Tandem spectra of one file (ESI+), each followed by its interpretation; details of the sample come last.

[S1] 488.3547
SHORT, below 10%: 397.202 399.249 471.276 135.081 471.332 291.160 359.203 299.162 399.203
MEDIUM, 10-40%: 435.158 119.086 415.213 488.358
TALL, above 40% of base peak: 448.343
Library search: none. No formula scored well. Fragments with one fitting formula: 135.081 C9H11O+, 119.086 C9H11+. RT = 1.2 min

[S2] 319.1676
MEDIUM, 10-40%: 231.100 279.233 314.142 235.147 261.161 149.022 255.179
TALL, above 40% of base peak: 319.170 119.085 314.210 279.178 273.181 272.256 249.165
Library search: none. No formula scored well. Fragments with one fitting formula: 119.085 C9H11+. RT = 1.3 min

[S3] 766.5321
SHORT, below 10%: 526.298 291.231 [C19H31O2+] 749.501 [C39H73O13+ loss of NH3] 133.085 [C6H13O3+] 413.265 554.293 385.273 [C25H37O3+] 415.253 [C18H39O10+]
MEDIUM, 10-40%: 610.353 586.452 661.456 [C38H63NO8+•] 184.073 [C9H12O4+•]
TALL, above 40% of base peak: 678.476 [C35H68NO11+ loss of C4H8O2] 766.532 [precursor]
Best ion formula, uncertain: C39H76NO13+. The call may need more than this one scan. RT = 1.3 min

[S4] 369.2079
SHORT, below 10%: 338.969 227.082 135.083 321.280
MEDIUM, 10-40%: 150.024 304.189 339.173 339.220 279.160 [C16H23O4+ loss of C7H6]
TALL, above 40% of base peak: 119.085 [C9H11+] 149.023 [C8H5O3+] 189.126 369.208 [precursor] 133.063
Best ion formula, uncertain: C23H29O4+. RT = 1.4 min

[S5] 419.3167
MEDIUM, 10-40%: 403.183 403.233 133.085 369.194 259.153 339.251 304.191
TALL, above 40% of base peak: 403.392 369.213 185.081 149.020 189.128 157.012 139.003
Best ion formula, uncertain: C26H43O4+. RT = 1.4 min

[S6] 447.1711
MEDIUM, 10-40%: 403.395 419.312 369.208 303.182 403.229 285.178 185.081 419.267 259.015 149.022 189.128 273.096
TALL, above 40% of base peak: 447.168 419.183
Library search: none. No formula scored well. RT = 1.4 min

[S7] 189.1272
SHORT, below 10%: 115.055 123.078 128.060 79.063 157.134 157.074 119.081
MEDIUM, 10-40%: 189.129 [precursor]
TALL, above 40% of base peak: 141.071 142.077 [C11H10+•] 133.065 [C9H9O+ loss of C4H8] 157.102 [C12H13+ loss of CH4O]
Composition C13H17O+; not identified further. This scan alone may not settle the call. RT = 1.5 min.
Structure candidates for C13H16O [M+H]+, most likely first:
  1-(4-ethylphenyl)-3-methylbut-2-en-1-one, CCc1ccc(C(=O)C=C(C)C)cc1, p=0.11
  not listed, p=0.89

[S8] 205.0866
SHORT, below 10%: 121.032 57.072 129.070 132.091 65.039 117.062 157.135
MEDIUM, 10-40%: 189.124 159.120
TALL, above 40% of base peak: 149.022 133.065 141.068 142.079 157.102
Composition C12H13O3+; not identified further. This scan alone may not settle the call. RT = 1.5 min

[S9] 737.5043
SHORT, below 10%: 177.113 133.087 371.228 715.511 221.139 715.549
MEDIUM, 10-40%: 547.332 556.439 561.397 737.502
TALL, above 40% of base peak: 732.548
Best ion formula, uncertain: C36H74NaO13+. Another ion of the same compound would help confirm this. Much of the strong signal is not assigned to this ion. RT = 1.5 min

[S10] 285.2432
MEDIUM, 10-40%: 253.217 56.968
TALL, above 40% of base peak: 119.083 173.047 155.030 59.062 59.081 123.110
Best ion formula, uncertain: C17H33O3+. May be an in-source fragment. RT = 1.5 min

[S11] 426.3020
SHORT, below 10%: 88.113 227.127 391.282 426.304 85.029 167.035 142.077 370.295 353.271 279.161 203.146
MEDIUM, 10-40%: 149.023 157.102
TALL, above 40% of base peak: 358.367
Best ion formula, uncertain: C27H40NO3+. The call may need more than this one scan. RT = 1.6 min

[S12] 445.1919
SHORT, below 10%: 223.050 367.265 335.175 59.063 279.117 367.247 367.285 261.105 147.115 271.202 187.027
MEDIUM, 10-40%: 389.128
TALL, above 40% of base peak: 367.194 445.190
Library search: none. Candidate ion formulas, none certain: C22H29N4O4S+, score 0.08. Mass differences fit C4H8 to 389.128. RT = 1.6 min

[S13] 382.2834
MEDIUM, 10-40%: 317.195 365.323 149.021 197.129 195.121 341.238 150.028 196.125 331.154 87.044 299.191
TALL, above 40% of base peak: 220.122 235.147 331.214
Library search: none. No formula scored well. Fragments with one fitting formula: 87.044 C4H7O2+. RT = 1.8 min

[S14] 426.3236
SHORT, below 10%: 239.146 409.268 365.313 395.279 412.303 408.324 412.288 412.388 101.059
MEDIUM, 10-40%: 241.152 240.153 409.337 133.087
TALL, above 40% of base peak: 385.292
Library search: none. Candidate ion formulas, none certain: C24H44NO5+, score 0.18. RT = 1.8 min

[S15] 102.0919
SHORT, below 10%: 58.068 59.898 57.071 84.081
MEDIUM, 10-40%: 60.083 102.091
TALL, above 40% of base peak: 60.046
Best ion formula, uncertain: C5H12NO+. Much of the strong signal is not assigned to this ion. RT = 1.8 min

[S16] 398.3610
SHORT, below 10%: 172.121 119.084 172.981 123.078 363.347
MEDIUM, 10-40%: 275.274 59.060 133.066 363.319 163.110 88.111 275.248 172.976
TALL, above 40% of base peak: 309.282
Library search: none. No formula scored well. Fragments with one fitting formula: 88.111 C5H14N+, 59.060 C2H7N2+. RT = 1.9 min

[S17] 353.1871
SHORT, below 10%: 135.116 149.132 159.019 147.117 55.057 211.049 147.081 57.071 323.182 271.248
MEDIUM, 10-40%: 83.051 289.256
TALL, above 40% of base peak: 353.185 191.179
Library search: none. Candidate ion formulas, none certain: C21H25N2O3+, score 0.33. Fragments with one fitting formula: 149.132 C11H17+, 147.117 C11H15+. RT = 2.1 min

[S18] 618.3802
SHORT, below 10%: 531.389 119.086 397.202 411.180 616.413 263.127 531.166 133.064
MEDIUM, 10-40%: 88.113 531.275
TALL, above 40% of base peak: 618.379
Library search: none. No formula scored well. Fragments with one fitting formula: 119.086 C9H11+, 88.113 C5H14N+. RT = 2.1 min

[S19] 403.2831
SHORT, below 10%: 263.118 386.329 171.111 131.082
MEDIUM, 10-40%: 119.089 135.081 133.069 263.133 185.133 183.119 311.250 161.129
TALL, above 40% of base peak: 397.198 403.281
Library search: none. No formula scored well. Fragments with one fitting formula: 135.081 C9H11O+. RT = 2.1 min

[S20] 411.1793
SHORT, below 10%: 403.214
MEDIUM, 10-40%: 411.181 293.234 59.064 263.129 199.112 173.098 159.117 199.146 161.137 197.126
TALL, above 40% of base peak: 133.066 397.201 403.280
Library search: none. No formula scored well. Fragments with one fitting formula: 159.117 C12H15+. RT = 2.1 min

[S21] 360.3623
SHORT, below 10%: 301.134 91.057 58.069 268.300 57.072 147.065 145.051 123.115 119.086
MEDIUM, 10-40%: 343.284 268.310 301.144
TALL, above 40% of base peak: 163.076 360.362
Best ion formula, uncertain: C25H46N+. The call may need more than this one scan. Much of the strong signal is not assigned to this ion. RT = 2.1 min

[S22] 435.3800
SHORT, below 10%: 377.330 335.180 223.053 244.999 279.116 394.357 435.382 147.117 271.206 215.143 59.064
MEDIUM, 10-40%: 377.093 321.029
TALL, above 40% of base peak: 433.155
Composition C23H51N2O5+; not identified further. Another ion of the same compound would help confirm this. Much of the strong signal is not assigned to this ion. RT = 2.1 min

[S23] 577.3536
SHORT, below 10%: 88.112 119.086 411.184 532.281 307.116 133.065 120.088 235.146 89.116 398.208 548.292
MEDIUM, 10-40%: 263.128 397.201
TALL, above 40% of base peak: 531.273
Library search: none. No formula scored well. Fragments with one fitting formula: 119.086 C9H11+, 88.112 C5H14N+. RT = 2.2 min

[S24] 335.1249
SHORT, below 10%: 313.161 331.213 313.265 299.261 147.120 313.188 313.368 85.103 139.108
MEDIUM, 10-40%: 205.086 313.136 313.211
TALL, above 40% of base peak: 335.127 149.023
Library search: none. Candidate ion formulas, none certain: C16H19N2O6+, score 0.09. RT = 2.3 min

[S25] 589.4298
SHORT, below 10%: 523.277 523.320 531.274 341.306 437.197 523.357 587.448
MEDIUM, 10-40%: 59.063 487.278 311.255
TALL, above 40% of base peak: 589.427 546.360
Best ion formula, uncertain: C30H62NaO9+. Another ion of the same compound would help confirm this. RT = 2.3 min

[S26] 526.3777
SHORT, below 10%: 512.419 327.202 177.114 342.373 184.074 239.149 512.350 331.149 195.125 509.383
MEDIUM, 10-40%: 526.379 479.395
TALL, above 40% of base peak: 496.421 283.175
Best ion formula, uncertain: C26H55NO7P+. The selected precursor is its M+2 isotope peak. RT = 2.4 min

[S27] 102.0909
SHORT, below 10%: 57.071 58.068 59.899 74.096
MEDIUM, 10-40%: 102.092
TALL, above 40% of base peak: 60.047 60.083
Best ion formula, uncertain: C5H12NO+. Much of the strong signal is not assigned to this ion. RT = 2.4 min

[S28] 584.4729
SHORT, below 10%: 567.448 [C30H63O9+ loss of NH3] 371.227 203.143 163.111 133.086 567.366
MEDIUM, 10-40%: 584.472 [precursor]
TALL, above 40% of base peak: 219.175 [C15H23O+] 220.178
Likely formula C30H62O9 ([M+NH4]+, ion C30H66NO9+). This scan alone may not settle the call. RT = 2.5 min.
Structure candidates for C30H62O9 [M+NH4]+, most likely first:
  CCCCCCCCCCCCCCOCCOCCOCCOCCOCCOCCOCCOCCO, p=0.27
  CCCCCCCCCCCCC(C)OCCOCCOCCOCCOCCOCCOCCOCCO (in silico), p=0.03
  not listed, p=0.70

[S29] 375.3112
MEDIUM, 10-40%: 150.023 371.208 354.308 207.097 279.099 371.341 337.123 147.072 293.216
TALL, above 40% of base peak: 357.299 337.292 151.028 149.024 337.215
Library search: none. No formula scored well. Mass differences fit H2O to 357.299. RT = 2.5 min

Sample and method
This injection: run type: pooled QC
Data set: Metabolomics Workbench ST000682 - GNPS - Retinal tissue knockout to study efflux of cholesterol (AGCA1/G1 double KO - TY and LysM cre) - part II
